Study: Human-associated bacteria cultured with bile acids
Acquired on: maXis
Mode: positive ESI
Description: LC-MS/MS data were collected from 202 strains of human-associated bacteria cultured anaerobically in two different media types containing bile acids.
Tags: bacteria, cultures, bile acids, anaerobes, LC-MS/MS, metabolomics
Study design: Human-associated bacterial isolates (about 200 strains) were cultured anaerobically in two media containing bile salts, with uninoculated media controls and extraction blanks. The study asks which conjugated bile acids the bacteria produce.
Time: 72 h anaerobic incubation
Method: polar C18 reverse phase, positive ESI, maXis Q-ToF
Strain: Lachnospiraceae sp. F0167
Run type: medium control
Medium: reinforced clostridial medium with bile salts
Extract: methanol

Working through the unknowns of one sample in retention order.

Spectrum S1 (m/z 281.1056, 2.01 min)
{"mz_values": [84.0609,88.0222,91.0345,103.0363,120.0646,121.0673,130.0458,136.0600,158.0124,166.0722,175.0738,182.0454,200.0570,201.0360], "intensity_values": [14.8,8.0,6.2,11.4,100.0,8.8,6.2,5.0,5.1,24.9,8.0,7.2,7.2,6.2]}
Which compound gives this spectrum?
Probably not a sample metabolite as such: magnesium adduct ion, MgC11H19N3O2S+.

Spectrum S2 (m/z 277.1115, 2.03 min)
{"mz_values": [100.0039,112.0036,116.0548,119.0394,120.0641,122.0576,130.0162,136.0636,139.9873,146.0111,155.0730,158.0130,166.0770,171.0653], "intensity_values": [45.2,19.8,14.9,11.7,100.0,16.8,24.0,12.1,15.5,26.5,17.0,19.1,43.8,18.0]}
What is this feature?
Formula: undetermined. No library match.

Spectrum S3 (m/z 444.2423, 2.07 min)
{"mz_values": [86.0779,129.0887,130.0359,133.0442,147.0615,148.0646,173.1134,174.1170,213.0802,227.0907,230.1038,244.1190,245.1250,329.1797], "intensity_values": [11.6,8.8,14.4,17.0,39.9,9.6,12.4,8.4,13.7,9.0,95.6,100.0,14.0,7.9], "label": ["","","","","","","","","","C11H15O5+","C11H12N5O+","","",""]}
Annotation?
Best ion formula, uncertain: C19H34N5O7+. This scan alone may not settle the call.

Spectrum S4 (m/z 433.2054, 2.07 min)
{"mz_values": [86.0787,110.0555,113.0561,144.0669,146.0456,147.0517,157.0823,159.0778,188.0576,189.0640,205.0836,206.0865,309.0876,388.2288], "intensity_values": [6.8,5.8,4.7,4.6,35.7,4.0,6.7,7.6,100.0,11.0,18.5,6.9,4.3,4.8], "label": ["","","","","C5H8NO4+","","","","C10H8N2O2+•","","C10H11N3O2+•","","",""]}
What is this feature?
Best ion formula, uncertain: C21H29N4O6+. This scan alone may not settle the call.

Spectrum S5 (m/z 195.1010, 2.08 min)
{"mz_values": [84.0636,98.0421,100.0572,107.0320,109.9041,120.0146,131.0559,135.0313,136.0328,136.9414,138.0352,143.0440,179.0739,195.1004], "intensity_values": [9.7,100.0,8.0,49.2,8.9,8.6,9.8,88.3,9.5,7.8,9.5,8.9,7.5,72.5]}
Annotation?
Best ion formula, uncertain: C11H15O3+. This scan alone may not settle the call. Much of the strong signal is not assigned to this ion.

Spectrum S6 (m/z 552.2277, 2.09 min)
{"mz_values": [84.0629,136.0602,137.0657,159.0654,167.0798,187.0602,188.0600,203.0922,209.0808,262.0837,277.1561,306.1171,324.1187,481.0680], "intensity_values": [16.2,100.0,12.8,22.4,12.6,10.4,10.9,72.6,10.7,11.0,12.6,12.6,13.0,12.8], "label": ["","C4H10NO4+","","C7H11O4+","","C8H11O5+","","","C11H13O4+","","C15H21N2O3+","","C14H18N3O6+",""]}
What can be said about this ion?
C24H34N5O10+; most likely C24H33N5O10 as [M+H]+. No structure assigned. This scan alone may not settle the call.

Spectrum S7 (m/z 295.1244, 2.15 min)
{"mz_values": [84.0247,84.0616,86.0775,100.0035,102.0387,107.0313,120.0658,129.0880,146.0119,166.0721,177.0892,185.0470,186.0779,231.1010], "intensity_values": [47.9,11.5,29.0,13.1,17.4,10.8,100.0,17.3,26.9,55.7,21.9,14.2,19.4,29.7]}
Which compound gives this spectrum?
Small ions: 120.0658 C4H10NO3+, 100.0035 C3H2NO3+. Formula: undetermined. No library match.

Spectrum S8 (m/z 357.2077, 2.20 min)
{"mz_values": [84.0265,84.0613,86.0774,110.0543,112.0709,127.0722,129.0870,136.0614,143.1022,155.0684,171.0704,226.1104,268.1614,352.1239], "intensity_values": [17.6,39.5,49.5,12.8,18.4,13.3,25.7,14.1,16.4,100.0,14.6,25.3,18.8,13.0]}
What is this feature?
Formula: undetermined. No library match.

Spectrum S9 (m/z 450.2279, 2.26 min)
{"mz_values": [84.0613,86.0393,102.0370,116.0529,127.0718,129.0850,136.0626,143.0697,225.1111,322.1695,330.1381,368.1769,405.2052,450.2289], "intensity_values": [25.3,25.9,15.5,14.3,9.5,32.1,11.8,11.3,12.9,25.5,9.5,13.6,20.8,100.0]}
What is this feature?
Mass differences fit CH3NO to 405.2052. Formula: undetermined. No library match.

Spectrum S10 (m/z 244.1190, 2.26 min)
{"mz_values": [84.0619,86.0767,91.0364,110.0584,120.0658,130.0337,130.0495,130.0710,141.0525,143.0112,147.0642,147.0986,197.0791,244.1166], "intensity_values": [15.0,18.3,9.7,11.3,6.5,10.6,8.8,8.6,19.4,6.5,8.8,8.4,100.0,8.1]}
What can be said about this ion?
Small ions: 130.0495 C5H8NO3+, 120.0658 C4H10NO3+. Formula: undetermined. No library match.

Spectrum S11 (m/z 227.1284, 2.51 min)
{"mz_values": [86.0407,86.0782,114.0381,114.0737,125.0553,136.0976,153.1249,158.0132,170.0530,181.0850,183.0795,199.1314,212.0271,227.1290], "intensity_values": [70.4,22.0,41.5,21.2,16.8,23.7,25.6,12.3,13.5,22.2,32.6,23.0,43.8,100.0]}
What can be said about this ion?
Formula: undetermined. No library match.

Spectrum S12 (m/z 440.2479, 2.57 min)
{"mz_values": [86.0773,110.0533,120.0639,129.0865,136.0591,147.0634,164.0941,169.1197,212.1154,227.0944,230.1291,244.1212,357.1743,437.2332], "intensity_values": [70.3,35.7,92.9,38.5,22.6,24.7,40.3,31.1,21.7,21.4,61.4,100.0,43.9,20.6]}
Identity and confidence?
Formula: undetermined. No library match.

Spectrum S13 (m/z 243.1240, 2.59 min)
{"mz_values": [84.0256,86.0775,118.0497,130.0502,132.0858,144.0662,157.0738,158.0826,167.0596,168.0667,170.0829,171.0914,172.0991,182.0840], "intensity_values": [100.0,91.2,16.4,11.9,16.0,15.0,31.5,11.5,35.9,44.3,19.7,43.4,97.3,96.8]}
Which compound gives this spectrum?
Small ions: 171.0914 C11H11N2+. Formula: undetermined. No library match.

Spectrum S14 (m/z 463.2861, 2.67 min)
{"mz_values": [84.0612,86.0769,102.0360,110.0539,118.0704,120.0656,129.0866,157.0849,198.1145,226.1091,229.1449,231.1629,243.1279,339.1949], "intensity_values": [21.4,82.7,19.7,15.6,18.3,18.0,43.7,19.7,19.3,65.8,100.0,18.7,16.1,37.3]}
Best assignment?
Small ions: 120.0656 C4H10NO3+. Formula: undetermined. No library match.

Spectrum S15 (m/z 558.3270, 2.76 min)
{"mz_values": [126.0398,171.1352,195.1019,199.1330,229.1456,263.1301,264.1339,360.1859,361.1884], "intensity_values": [4.9,8.0,3.7,3.2,3.5,100.0,15.4,74.5,17.2], "label": ["C2H8NO5+","","","","","C16H15N4+","","C14H26N5O6+",""]}
What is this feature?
Best ion formula, uncertain: C29H44N5O6+. This scan alone may not settle the call.

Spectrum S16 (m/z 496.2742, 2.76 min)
{"mz_values": [86.0774,136.0607,155.0682,169.1187,183.0646,183.1366,197.1174,211.1333,229.1420,238.1100,266.1049,267.1105,351.1965,352.2016], "intensity_values": [11.4,13.0,14.4,14.0,18.4,96.0,10.7,11.0,10.9,18.8,100.0,15.0,98.2,13.0], "label": ["","C4H10NO4+","C6H9N3O2+•","","C9H11O4+","","C11H17O3+","C12H19O3+","","","","","",""]}
Annotation?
Best ion formula, uncertain: C23H38N5O7+. This scan alone may not settle the call.

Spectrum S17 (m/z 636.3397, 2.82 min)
{"mz_values": [86.0773,116.0543,120.0650,136.0605,233.1186,233.1553,234.1202,261.1147,261.1516,262.1179,279.1259,358.2050,376.1816,377.1871], "intensity_values": [8.6,16.5,20.8,15.8,100.0,16.2,14.5,61.1,19.2,14.4,23.7,8.2,29.9,5.3], "label": ["","","C4H10NO3+","C4H10NO4+","C17H15N+•","","","","C19H19N+•","","C18H17NO2+•","","C14H26N5O7+",""]}
Best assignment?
C34H46N5O7+; most likely C34H45N5O7 as [M+H]+. No structure assigned. This scan alone may not settle the call.

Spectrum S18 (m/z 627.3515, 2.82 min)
{"mz_values": [86.0782,127.0692,155.0692,183.1346,217.1219,229.1454,230.1031,230.1475,245.1194,286.1674,287.1704,383.2239,384.2240,627.3544], "intensity_values": [16.0,11.9,26.4,16.1,25.5,100.0,16.3,16.6,19.6,32.8,17.1,82.6,21.1,12.9], "label": ["","","","C7H15N6+","C14H17O2+","C13H17N4+","","","","","C12H23N4O4+","","C17H30N5O5+","C32H47N6O7+ precursor"]}
Which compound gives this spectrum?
Tentatively Isoleucine, L-prolyl-phenylalanyl-prolylglycyl-prolyl-, CCC(C)C(NC(=O)C1CCCN1C(=O)CNC(=O)C1CCCN1C(=O)C(Cc1ccccc1)NC(=O)C1CCCN1)C(=O)O or a related isomer (C32H46N6O7, [M+H]+). Likely class: Polypeptides. This scan alone may not settle the call.
Chance of each structure for C32H46N6O7 [M+H]+: Isoleucine, L-prolyl-phenylalanyl-prolylglycyl-prolyl-, CCC(C)C(NC(=O)C1CCCN1C(=O)CNC(=O)C1CCCN1C(=O)C(Cc1ccccc1)NC(=O)C1CCCN1)C(=O)O (0.57) | CC(C)CC(NC(=O)C1CCCN1C(=O)CNC(=O)C1CCCN1C(=O)C(Cc1ccccc1)NC(=O)C1CCCN1)C(=O)O (in silico) (0.03) | not listed (0.40)

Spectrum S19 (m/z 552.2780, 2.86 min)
{"mz_values": [86.0778,116.0541,120.0650,129.0870,229.1456,230.1021,233.1202,296.1285,324.1266,326.2013,342.1353,439.1925,440.1960,552.2791], "intensity_values": [4.7,11.7,5.0,5.2,11.6,5.3,6.0,9.3,7.3,9.9,20.8,100.0,24.6,95.8], "label": ["","","C4H10NO3+","","C13H17N4+","","","C18H18NO3+","C11H19N5NaO5+","","C19H20NO5+","C21H28N4NaO5+","","C27H39N5NaO6+ precursor"]}
What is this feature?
C27H39N5NaO6+; most likely C27H39N5O6 as [M+Na]+. No structure assigned. This scan alone may not settle the call.
Chance of each structure for C27H39N5O6 [M+Na]+: CCC(C)C(NC(=O)C1CCCN1C(=O)C(Cc1ccccc1)NC(=O)C1CCCN1C(=O)CN)C(=O)O (0.09) | CC(C)CC(NC(=O)C1CCCN1C(=O)C(Cc1ccccc1)NC(=O)C1CCCN1C(=O)CN)C(=O)O (0.04) | not listed (0.87)

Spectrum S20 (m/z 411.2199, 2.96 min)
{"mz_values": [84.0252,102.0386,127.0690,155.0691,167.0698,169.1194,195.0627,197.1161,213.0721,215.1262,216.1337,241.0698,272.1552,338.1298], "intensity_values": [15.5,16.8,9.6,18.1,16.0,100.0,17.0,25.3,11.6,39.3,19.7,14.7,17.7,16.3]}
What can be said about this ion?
Best ion formula, uncertain: C23H28FN4O2+. This scan alone may not settle the call.

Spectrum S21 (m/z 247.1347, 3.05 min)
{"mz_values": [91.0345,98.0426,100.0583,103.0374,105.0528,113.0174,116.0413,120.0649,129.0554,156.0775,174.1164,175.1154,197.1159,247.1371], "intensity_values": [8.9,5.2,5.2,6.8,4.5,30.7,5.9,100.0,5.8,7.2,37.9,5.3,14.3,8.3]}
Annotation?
Small ions: 129.0554 C6H9O3+. Formula: undetermined. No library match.

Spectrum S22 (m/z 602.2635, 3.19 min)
{"mz_values": [86.0771,116.0534,120.0654,129.0888,167.0744,169.1216,183.1385,217.1233,229.1473,245.1198,257.0866,263.1323,340.1217,341.1264], "intensity_values": [24.6,39.5,24.6,12.6,12.4,9.6,9.7,100.0,18.8,26.3,13.6,11.1,11.9,12.3], "label": ["","C5H10NS+","C4H10NO3+","","C6H15O3S+","C10H17O2+","C11H19O2+","C14H17O2+","C10H21N4S+","C12H21O3S+","","","",""]}
Which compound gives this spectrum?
C29H40N5O7S+; most likely C29H39N5O7S as [M+H]+. No structure assigned. This scan alone may not settle the call.
Chance of each structure for C29H39N5O7S [M+H]+: CSCCC(NC(=O)C1CCC(=O)N1)C(=O)N1CCCC1C(=O)NC(Cc1ccccc1)C(=O)N1CCCC1C(=O)O (in silico) (0.20) | not listed (0.80)

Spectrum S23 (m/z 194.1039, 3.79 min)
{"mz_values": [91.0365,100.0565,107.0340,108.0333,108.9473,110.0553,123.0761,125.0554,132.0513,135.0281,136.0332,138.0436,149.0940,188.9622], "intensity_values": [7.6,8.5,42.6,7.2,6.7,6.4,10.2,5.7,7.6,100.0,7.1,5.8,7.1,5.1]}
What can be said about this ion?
Best ion formula, uncertain: C8H12N5O+. This scan alone may not settle the call. Much of the strong signal is not assigned to this ion.

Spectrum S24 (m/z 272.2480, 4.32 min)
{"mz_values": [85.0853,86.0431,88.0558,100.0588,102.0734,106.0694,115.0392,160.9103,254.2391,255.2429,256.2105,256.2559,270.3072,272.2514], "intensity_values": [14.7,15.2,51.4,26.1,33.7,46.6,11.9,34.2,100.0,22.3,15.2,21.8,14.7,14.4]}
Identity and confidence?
Formula: undetermined. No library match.

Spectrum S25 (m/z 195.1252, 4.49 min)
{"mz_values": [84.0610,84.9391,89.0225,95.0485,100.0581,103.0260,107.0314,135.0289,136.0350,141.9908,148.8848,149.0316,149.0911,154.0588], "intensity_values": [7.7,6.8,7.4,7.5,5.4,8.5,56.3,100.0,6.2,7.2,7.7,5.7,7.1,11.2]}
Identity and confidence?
Formula: undetermined. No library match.

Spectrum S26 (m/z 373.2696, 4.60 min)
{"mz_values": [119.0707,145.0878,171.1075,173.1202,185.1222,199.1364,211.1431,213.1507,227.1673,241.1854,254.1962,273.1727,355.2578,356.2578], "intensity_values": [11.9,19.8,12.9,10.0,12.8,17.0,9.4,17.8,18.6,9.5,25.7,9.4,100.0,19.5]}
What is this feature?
Mass differences fit H2O to 355.2578. Tentative formulas, best first: C19H37N2O5+ (score 0.68, explains 50%). If right, neutral C19H36N2O5, [M+H]+. If C19H37N2O5+: main product ions: 355.2578 C19H35N2O4+, 211.1431 C11H19N2O2+, 119.0707 C5H11O3+. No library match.

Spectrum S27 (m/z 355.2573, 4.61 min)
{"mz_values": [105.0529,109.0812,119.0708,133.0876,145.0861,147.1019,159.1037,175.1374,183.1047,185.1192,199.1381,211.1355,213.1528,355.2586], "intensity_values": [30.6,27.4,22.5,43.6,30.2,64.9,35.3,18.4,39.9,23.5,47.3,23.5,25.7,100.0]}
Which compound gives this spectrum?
Small ions: 147.1019 C7H15O3+, 145.0861 C7H13O3+, 119.0708 C5H11O3+. Formula: undetermined. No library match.

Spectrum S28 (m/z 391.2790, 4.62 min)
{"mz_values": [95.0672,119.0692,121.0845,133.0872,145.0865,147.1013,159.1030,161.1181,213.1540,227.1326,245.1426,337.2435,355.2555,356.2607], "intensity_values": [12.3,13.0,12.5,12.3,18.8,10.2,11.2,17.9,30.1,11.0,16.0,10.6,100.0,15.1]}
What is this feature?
Small ions: 161.1181 C8H17O3+, 145.0865 C7H13O3+. Formula: undetermined. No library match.

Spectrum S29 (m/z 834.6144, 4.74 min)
{"mz_values": [355.2588,356.2620,373.2683,431.2735,432.2774,449.2847], "intensity_values": [12.4,3.7,10.1,100.0,10.3,5.7], "label": ["","","","C33H35+","","C33H37O+"]}
Identity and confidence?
Best ion formula, uncertain: C48H84NO10+.
